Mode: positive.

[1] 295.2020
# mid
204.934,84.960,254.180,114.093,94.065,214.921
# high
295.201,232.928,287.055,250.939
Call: Best ion formula, uncertain: C16H27N2O3+. This ion alone may not settle the call. Some main peaks are unassigned, so the spectrum may be mixed. RT 2.9 min.

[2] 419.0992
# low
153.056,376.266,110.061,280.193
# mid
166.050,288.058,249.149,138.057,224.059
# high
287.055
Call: Best ion formula, uncertain: C20H19O10+. This scan alone may not settle the call. RT 2.9 min.
Peak formulas, by exact mass: 287.055 = C15H11O6+

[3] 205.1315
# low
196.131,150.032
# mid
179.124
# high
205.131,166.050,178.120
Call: Best ion formula, uncertain: C10H18N2NaO+. RT 2.9 min.

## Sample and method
Organism: Zea mays
MS platform: Q-Exactive
Preparation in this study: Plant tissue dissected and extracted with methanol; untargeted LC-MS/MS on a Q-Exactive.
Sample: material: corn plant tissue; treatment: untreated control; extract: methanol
Study: Corn-Bacillus Interaction V
Tags: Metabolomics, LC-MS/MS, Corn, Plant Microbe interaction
